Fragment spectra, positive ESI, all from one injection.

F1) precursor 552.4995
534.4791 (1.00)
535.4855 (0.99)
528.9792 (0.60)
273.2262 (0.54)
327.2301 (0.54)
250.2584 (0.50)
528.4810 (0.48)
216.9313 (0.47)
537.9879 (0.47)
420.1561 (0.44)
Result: Best ion formula, uncertain: C34H66NO4+. A better scan would help confirm this. Much of the strong signal is not assigned to this ion. RT 571 s.

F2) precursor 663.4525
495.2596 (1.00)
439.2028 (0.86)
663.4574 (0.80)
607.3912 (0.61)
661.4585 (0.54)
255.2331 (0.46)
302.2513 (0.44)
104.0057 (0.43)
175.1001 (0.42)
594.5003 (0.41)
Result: Best ion formula, uncertain: C42H64O4P+. A better scan would help confirm this. Much of the strong signal is not assigned to this ion. RT 552 s.

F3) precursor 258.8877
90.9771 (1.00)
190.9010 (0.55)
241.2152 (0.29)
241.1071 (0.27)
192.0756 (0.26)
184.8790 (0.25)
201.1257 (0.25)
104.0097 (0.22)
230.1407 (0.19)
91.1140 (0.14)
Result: Reads as inorganic or metal-containing ion. A better scan would help confirm this. Estimated probability 0.78. RT 580 s.

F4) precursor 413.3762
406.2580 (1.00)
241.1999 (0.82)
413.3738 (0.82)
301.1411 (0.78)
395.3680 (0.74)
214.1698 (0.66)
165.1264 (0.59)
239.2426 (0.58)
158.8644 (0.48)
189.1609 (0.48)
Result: Ion formula C29H49O+; adduct and structure open. A better scan would help confirm this. Much of the strong signal is not assigned to this ion. RT 526 s.

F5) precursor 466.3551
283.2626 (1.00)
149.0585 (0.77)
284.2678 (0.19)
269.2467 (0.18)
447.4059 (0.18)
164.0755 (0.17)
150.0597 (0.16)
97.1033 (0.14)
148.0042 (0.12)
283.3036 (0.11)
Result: Best ion formula, uncertain: C27H48NO5+. A better scan would help confirm this. Estimated probability 0.70. RT 543 s.
Peak assignments: 283.2626 = C18H35O2+ | 269.2467 = C17H33O2+ | 149.0585 = C9H9O2+

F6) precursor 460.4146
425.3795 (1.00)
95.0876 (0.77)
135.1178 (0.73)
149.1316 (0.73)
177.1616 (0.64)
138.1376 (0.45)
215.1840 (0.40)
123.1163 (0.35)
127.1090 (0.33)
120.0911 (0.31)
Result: Best ion formula, uncertain: C30H54NO2+. Much of the strong signal is not assigned to this ion. RT 542 s.

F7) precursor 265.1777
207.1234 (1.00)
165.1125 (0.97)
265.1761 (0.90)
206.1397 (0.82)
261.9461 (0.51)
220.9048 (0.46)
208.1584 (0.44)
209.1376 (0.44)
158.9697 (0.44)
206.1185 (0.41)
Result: Best ion formula, uncertain: C12H21N6O+. Another ion of the same compound would help confirm this. RT 597 s.

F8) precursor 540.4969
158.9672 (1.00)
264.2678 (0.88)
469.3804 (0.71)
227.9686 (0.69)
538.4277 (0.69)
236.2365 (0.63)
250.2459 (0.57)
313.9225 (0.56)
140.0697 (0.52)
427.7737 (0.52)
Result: Best ion formula, uncertain: C33H66NO4+. Much of the strong signal is not assigned to this ion. RT 586 s.

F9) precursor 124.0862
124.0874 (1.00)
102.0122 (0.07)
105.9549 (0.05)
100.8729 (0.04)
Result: Best ion formula, uncertain: C6H10N3+. A better scan would help confirm this. RT 577 s.

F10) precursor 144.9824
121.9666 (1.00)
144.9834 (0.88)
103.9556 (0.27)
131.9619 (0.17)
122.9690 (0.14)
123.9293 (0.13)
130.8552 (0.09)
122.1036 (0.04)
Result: Best ion formula, uncertain: C5H2N2NaS+. A better scan would help confirm this. Much of the strong signal is not assigned to this ion. RT 591 s.

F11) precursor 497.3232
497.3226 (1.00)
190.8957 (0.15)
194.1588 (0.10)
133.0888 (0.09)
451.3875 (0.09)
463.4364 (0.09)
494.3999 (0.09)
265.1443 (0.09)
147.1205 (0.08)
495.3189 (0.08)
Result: Best ion formula, uncertain: C29H46NaO5+. Another ion of the same compound would help confirm this. RT 548 s.

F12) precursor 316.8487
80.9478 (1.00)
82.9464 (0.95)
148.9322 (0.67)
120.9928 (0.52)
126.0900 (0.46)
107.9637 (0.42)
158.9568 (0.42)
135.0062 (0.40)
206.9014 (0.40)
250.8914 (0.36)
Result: Reads as inorganic or metal-containing ion. A better scan would help confirm this. Estimated probability 0.75. RT 589 s.

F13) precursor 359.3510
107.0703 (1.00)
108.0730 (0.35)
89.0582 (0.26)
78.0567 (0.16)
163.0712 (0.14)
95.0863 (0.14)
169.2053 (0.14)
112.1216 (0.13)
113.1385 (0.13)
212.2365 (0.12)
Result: Ion formula C22H47O3+; adduct and structure open. Another ion of the same compound would help confirm this. Much of the strong signal is not assigned to this ion. RT 538 s.

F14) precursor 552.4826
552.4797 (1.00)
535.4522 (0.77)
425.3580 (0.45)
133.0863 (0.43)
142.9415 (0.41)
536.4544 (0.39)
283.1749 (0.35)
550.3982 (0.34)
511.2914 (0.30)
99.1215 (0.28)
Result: Best ion formula, uncertain: C30H66NO7+. A better scan would help confirm this. Much of the strong signal is not assigned to this ion. RT 536 s.

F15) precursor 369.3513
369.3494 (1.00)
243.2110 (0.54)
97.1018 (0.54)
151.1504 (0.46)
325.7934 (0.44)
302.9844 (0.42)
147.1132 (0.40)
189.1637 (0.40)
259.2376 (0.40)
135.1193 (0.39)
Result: Fragments with one fitting formula: 97.1018 C7H13+. No confident formula. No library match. RT 546 s.

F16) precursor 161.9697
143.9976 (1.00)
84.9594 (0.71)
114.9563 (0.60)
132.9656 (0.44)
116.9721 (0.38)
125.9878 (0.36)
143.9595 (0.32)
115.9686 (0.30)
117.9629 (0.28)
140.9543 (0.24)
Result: Reads as inorganic or metal-containing ion. A better scan would help confirm this. Estimated probability 0.78. RT 599 s.

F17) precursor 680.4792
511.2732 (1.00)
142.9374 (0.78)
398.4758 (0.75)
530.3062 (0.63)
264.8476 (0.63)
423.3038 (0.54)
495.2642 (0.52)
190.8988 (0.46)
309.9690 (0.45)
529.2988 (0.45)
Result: Best ion formula, uncertain: C42H67NO4P+. A better scan would help confirm this. Much of the strong signal is not assigned to this ion. RT 556 s.

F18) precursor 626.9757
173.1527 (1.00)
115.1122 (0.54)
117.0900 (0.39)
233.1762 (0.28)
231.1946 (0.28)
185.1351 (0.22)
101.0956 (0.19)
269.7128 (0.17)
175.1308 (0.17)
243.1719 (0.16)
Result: No confident formula. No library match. RT 562 s.

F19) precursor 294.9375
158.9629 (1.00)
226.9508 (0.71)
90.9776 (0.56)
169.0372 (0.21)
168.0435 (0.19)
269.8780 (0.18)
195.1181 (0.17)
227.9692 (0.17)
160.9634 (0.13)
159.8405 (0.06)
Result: Reads as inorganic or metal-containing ion. A better scan would help confirm this. Estimated probability 0.73. RT 592 s.

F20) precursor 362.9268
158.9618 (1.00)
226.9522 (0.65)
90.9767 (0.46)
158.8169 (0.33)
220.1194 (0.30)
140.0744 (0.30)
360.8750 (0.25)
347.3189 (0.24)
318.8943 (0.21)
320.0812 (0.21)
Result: Reads as inorganic or metal-containing ion. A better scan would help confirm this. Estimated probability 0.78. RT 597 s.

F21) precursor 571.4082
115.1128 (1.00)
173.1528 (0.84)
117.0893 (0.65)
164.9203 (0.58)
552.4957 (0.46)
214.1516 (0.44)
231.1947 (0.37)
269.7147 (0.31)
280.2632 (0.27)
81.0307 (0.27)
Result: Fragments with one fitting formula: 115.1128 C7H15O+. No confident formula. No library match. RT 539 s.

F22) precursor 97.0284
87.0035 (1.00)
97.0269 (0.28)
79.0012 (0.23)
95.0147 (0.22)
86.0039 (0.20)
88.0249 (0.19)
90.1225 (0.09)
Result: Likely formula C5H4O2 ([M+H]+, ion C5H5O2+). Much of the strong signal is not assigned to this ion. RT 600 s.

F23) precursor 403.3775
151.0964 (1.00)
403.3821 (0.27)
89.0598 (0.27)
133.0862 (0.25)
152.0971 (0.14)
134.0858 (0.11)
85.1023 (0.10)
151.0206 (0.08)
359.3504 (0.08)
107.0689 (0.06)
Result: Tentatively 2-[2-(2-octadecoxyethoxy)ethoxy]ethanol, CCCCCCCCCCCCCCCCCCOCCOCCOCCO or a related isomer (C24H50O4, [M+H]+). Class: Organooxygen compounds. Estimated probability 0.64. RT 537 s.
Structure candidates for C24H50O4 [M+H]+, most likely first: 0.64 2-[2-(2-octadecoxyethoxy)ethoxy]ethanol, CCCCCCCCCCCCCCCCCCOCCOCCOCCO | 0.36 something else
Peak assignments: 403.3821 = C24H51O4+ (precursor) | 359.3504 = C22H47O3+ | 151.0964 = C6H15O4+ | 107.0689 = C4H11O3+ | 85.1023 = C6H13+

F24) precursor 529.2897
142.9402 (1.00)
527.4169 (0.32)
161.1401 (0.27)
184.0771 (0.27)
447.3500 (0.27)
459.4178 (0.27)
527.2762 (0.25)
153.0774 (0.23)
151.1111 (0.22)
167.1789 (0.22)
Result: Fragments with one fitting formula: 167.1789 C12H23+, 161.1401 C6H17N4O+. No confident formula. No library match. RT 543 s.

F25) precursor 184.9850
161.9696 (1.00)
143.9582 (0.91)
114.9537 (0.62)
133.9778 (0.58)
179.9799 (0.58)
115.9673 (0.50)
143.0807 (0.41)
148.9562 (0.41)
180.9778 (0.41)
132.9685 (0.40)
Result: Reads as inorganic or metal-containing ion. Estimated probability 0.80. RT 543 s.

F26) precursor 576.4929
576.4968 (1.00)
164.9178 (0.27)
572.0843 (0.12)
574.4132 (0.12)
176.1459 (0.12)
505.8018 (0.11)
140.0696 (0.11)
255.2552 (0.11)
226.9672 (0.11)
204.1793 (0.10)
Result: Best ion formula, uncertain: C34H67NNaO4+. Another ion of the same compound would help confirm this. RT 559 s.

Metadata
Source: Homo sapiens
Instrument: maXis
Study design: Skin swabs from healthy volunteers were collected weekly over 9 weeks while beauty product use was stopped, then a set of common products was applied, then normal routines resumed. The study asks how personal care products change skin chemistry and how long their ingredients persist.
Run details: clinical group: healthy; material: skin swab, Face; time: week 8.5; treatment: personal products resumed; method: C18 positive ESI, maXis Q-TOF
Data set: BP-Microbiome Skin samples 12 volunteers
